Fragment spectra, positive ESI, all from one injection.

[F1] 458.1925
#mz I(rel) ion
72.0811 29 C4H10N+
91.8929 7
180.0920 6
193.8320 7
195.2495 7
208.9898 8
211.0872 37 C13H11N2O+
282.1602 100 C17H20N3O+ (loss of C6H8O6)
283.1639 14
291.3062 8
458.1918 15 precursor
Result: Ion formula probably C23H28N3O7+. RT 1.5 min.
Candidates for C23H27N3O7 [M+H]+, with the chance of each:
  CN1CCN2c3ncc(OC4OC(C(=O)O)C(O)C(O)C4O)cc3Cc3ccccc3C2C1 (46%)
  not listed (54%)

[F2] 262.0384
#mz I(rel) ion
80.9480 12
90.9770 5
108.0445 53 C6H6NO+ (loss of C3H6O5S)
131.0284 5
140.0707 8 C7H10NO2+ (loss of C2H2O4S)
146.8932 6
153.1913 5
164.9209 14
166.8092 4
182.0816 100 C9H12NO3+ (loss of SO3)
183.0850 11
198.1292 5
248.1237 4
262.0385 17 precursor
Result: Ion C9H12NO6S+, likely [M+H]+ of C9H11NO6S; structure open. Class: Organic sulfuric acids and derivatives. This scan alone may not settle the call. RT 0.7 min.
Candidates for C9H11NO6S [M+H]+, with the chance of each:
  (4-acetamido-2-methoxyphenyl) hydrogen sulfate, COc1cc(NC(C)=O)ccc1OS(=O)(=O)O (30%)
  COc1ccc(NC(C)=O)cc1OS(=O)(=O)O (in silico) (7%)
  not listed (63%)

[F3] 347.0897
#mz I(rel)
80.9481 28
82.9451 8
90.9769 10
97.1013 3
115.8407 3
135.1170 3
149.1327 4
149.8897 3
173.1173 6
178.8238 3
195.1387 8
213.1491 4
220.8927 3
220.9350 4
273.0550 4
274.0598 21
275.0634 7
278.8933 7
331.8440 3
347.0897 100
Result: The ion is C19H16NaO5+. This ion alone may not settle the call. RT 3.9 min.

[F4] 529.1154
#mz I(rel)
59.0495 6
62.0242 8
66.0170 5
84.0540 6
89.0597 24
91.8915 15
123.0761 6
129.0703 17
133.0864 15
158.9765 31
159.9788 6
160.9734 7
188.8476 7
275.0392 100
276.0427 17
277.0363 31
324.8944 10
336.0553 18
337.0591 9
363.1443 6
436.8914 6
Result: Fragments with one fitting formula: 133.0864 C6H13O3+, 129.0703 C10H9+, 89.0597 C4H9O2+, 59.0495 C3H7O+. Formula: undetermined. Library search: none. RT 4.4 min.

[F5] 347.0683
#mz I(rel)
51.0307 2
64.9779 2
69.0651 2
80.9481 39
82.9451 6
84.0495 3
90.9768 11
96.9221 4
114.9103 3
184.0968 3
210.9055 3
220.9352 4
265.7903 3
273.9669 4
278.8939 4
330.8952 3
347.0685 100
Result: The ion is C19H16KO4+. This ion alone may not settle the call. RT 4.5 min.

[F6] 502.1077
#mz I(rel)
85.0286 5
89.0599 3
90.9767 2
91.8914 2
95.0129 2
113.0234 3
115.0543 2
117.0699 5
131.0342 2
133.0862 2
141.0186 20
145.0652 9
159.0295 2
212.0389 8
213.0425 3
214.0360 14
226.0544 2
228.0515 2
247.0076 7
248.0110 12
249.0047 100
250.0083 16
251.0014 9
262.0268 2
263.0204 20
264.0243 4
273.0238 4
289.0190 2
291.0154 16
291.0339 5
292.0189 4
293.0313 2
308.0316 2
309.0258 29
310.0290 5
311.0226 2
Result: Fragments with one fitting formula: 141.0186 C6H5O4+, 117.0699 C9H9+. Formula: undetermined. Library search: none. RT 4.0 min.

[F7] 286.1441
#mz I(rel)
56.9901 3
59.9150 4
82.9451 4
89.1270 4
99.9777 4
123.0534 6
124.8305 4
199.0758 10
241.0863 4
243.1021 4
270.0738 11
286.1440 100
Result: Ion formula probably C17H20NO3+. RT 2.1 min.

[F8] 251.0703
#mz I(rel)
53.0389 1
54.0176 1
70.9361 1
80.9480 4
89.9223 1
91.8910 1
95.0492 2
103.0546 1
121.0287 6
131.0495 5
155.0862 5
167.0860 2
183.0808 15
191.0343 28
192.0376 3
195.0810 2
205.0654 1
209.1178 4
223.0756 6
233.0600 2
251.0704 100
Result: Ion C16H11O3+, likely [M+H]+ of C16H10O3; structure open. RT 4.5 min.

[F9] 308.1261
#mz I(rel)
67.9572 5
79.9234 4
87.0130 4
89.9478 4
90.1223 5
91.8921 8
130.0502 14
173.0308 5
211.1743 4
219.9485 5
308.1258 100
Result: The ion is C17H19NNaO3+. This ion alone may not settle the call. RT 2.1 min.

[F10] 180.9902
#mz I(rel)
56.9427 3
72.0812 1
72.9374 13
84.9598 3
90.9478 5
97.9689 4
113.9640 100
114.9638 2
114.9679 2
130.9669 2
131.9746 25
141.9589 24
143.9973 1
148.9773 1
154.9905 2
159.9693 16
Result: Likely inorganic or metal-containing ion. RT 2.1 min.

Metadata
Organism or sample type: Homo sapiens
Acquired on: Q Exactive
Study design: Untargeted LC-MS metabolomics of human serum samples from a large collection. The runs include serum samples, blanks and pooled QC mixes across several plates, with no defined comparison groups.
Material: serum
Study: U19 T1000 Serum Untargeted Metabolomics
